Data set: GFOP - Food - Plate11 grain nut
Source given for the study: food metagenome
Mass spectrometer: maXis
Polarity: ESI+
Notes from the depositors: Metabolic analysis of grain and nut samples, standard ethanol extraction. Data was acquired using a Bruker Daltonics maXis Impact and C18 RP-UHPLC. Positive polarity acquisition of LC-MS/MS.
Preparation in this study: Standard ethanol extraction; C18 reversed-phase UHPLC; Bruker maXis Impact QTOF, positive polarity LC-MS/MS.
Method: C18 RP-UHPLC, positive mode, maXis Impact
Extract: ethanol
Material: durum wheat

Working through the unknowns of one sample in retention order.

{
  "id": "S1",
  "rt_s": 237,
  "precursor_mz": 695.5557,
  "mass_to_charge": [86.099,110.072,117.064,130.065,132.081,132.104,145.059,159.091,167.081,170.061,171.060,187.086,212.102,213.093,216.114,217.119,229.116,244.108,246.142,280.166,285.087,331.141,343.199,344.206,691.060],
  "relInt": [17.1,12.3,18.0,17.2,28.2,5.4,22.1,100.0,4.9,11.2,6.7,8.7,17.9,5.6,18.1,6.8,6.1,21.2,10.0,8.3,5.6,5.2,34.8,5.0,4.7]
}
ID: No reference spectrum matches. Formula: undetermined. Fragments with one fitting formula: 159.091 C10H11N2+, 132.081 C9H10N+, 130.065 C9H8N+.

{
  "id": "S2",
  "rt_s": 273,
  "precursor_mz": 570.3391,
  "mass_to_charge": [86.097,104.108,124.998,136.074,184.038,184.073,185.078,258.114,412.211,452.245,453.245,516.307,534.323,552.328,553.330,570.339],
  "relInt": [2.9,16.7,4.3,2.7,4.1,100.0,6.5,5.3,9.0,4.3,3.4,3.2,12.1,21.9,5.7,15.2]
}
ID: A weak lead: LPC 18:1;O3, C26H52NO10P, [M+H]+.
Peak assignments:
570.339: precursor
552.328: C26H51NO9P+ (H2O lost)
412.211: C17H35NO8P+
258.114: C15H16NO3+
184.073: C5H15NO4P+
104.108: C5H14NO+

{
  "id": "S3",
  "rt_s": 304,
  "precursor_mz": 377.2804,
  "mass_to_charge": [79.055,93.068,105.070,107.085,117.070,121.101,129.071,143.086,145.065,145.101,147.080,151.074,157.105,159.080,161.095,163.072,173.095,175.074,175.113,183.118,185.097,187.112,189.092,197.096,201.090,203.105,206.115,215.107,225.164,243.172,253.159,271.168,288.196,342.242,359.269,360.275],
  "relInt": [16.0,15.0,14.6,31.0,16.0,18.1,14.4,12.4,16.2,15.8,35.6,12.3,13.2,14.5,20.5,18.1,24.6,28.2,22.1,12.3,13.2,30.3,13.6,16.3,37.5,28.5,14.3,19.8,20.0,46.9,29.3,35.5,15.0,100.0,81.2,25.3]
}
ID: Likely formula C22H36N2O3 ([M+H]+, ion C22H37N2O3+).
Peak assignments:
359.269: C22H35N2O2+ (H2O lost)
342.242: C22H32NO2+ (H2O + NH3 lost)
288.196: C18H26NO2+ (C4H11NO lost)
201.090: C13H13O2+
197.096: C14H13O+
189.092: C12H13O2+
187.112: C13H15O+
185.097: C13H13O+
183.118: C14H15+
175.113: C12H15O+
173.095: C12H13O+
161.095: C11H13O+
159.080: C11H11O+
147.080: C10H11O+
145.101: C11H13+
145.065: C10H9O+
143.086: C11H11+
129.071: C10H9+
121.101: C9H13+
117.070: C9H9+
107.085: C8H11+
105.070: C8H9+
79.055: C6H7+

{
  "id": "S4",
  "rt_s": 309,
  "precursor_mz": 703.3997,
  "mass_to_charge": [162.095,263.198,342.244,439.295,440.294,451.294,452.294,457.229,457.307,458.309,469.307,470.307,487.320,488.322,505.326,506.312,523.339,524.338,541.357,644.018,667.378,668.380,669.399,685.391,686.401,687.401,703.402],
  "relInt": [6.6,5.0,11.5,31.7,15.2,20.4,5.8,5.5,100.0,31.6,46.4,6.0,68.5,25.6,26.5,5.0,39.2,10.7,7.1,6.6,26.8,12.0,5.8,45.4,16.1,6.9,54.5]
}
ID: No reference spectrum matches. Candidate ion formulas, none certain: C38H59N2O8S+ 0.31. Precursor loses H2O to 685.391, 2 H2O to 667.378, C6H12O6 to 523.339.

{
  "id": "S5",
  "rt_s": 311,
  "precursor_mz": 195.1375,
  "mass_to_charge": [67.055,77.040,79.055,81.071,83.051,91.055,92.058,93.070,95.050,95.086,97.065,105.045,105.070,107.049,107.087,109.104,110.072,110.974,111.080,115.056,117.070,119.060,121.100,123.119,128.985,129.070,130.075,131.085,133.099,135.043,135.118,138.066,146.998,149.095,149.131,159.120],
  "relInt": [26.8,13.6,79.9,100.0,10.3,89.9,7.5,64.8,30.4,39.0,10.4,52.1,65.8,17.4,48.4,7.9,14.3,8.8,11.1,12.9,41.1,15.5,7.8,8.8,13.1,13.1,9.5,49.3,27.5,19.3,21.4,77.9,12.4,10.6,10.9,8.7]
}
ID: Ion formula C12H19O2+; adduct and structure open.
Peak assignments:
149.095: C10H13O+ (C2H6O lost)
135.118: C10H15+ (C2H4O2 lost)
131.085: C10H11+ (C2H8O2 lost)
129.070: C10H9+ (C2H10O2 lost)
117.070: C9H9+ (C3H10O2 lost)
111.080: C7H11O+ (C5H8O lost)
107.049: C7H7O+ (C5H12O lost)
105.070: C8H9+ (C4H10O2 lost)
97.065: C6H9O+ (C6H10O lost)
95.086: C7H11+
95.050: C6H7O+
93.070: C7H9+
91.055: C7H7+
79.055: C6H7+
67.055: C5H7+

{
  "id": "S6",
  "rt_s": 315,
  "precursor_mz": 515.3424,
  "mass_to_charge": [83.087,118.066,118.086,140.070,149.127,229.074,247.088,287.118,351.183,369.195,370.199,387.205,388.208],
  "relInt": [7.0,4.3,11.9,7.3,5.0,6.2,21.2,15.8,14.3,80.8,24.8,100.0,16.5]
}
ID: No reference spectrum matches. Formula: undetermined. Fragments with one fitting formula: 149.127 C6H17N2O2+, 118.086 C5H12NO2+.

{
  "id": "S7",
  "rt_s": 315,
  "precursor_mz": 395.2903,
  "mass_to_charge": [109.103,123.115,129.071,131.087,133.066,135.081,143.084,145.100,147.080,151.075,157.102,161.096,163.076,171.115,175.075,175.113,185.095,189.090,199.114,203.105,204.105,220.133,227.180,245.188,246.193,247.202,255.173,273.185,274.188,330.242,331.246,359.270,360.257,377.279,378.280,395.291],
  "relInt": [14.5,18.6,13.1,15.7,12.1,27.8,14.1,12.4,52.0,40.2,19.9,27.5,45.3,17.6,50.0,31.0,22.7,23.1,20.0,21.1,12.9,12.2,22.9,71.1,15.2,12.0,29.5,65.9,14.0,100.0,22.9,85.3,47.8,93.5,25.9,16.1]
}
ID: Ion formula probably C22H39N2O4+. This spectrum alone may not be enough to confirm it.
Peak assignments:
395.291: precursor
377.279: C22H37N2O3+ (H2O lost)
359.270: C22H35N2O2+ (2 H2O lost)
330.242: C21H32NO2+ (CH7NO2 lost)
247.202: C12H27N2O3+
245.188: C17H25O+
220.133: C13H18NO2+
203.105: C13H15O2+
175.075: C11H11O2+
163.076: C10H11O2+
161.096: C11H13O+
157.102: C12H13+
151.075: C9H11O2+
147.080: C10H11O+
145.100: C11H13+
135.081: C9H11O+
131.087: C10H11+
129.071: C10H9+

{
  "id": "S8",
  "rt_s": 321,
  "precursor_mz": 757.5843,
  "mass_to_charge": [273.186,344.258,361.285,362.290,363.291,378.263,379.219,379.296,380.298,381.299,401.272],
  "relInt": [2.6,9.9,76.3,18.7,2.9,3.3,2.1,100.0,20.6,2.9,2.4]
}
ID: Possibly a dimer of the ion at 379.296. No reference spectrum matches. Candidate ion formulas, none certain: C42H82N2O7P+ 0.41.

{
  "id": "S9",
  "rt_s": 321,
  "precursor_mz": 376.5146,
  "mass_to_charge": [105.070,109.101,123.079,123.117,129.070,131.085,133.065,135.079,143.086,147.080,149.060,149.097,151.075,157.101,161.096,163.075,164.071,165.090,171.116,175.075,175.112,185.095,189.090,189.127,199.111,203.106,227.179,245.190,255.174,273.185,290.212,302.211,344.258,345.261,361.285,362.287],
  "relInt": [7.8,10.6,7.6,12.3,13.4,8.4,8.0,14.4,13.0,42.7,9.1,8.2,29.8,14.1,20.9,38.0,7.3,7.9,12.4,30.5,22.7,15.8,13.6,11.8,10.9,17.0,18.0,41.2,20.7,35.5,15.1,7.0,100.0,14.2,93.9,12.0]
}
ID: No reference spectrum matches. Formula: undetermined. Fragments with one fitting formula: 157.101 C12H13+, 149.097 C10H13O+, 143.086 C11H11+, 129.070 C10H9+, 123.117 C9H15+, 109.101 C8H13+, 105.070 C8H9+.

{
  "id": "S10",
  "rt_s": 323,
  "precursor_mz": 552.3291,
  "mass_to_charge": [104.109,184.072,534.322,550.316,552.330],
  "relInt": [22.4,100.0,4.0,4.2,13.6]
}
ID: A weak lead: LPC 18:2;O2, C26H50NO9P, [M+H]+.
Peak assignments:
552.330: precursor
534.322: C26H49NO8P+ (H2O lost)
184.072: C5H15NO4P+

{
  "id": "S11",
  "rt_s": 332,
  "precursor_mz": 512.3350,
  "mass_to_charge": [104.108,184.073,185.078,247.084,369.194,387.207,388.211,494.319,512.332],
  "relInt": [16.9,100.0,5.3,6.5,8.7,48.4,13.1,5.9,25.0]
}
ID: A weak lead: LPC 16:0;O, C24H50NO8P, [M+H]+.
Peak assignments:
512.332: precursor
184.073: C5H15NO4P+
104.108: C5H14NO+

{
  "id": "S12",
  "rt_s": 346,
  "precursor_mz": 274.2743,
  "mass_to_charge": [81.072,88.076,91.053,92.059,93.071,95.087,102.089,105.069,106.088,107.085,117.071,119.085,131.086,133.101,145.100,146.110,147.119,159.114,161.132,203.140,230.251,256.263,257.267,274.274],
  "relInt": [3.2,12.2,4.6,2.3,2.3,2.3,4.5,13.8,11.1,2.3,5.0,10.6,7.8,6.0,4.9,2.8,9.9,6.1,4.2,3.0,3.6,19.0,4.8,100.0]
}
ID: Ion formula C16H36NO2+; adduct and structure open.

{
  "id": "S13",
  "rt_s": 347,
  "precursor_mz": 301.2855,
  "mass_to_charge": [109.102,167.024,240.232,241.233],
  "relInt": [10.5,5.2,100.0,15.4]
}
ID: Likely lauramidopropyl dimethylamine oxide, CCCCCCCCCCCC(=O)NCCC[N+](C)(C)[O-] or a close isomer (C17H36N2O2, [M+H]+). Likely class: Fatty Acyls.
Chance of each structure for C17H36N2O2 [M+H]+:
lauramidopropyl dimethylamine oxide, CCCCCCCCCCCC(=O)NCCC[N+](C)(C)[O-] (0.76)
none of these (0.24)
Peak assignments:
240.232: C15H30NO+ (C2H7NO lost)
109.102: C8H13+

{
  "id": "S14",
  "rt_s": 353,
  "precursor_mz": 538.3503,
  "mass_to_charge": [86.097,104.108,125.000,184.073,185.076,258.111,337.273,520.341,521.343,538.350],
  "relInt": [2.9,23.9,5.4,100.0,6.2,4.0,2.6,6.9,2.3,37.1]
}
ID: Likely the lipid LPC 18:1;O (C26H52NO8P, [M+H]+).
Peak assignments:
538.350: precursor
520.341: C26H51NO7P+ (H2O lost)
184.073: C5H15NO4P+
125.000: C2H6O4P+
104.108: C5H14NO+

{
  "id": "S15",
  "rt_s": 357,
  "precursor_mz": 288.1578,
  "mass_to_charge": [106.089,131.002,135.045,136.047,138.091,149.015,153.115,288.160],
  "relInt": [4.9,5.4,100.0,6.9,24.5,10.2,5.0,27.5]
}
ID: Likely Piperanine, O=C(C=CCCc1ccc2c(c1)OCO2)N1CCCCC1 (C17H21NO3, [M+H]+). Likely class: Benzodioxoles.
Chance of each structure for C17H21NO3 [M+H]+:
Piperanine, O=C(C=CCCc1ccc2c(c1)OCO2)N1CCCCC1 (0.83)
none of these (0.17)
Peak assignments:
288.160: precursor
138.091: C8H12NO+ (piece *C=CC(=O)N1CCCCC1)
135.045: C8H7O2+ methylenedioxybenzyl or methoxybenzoyl
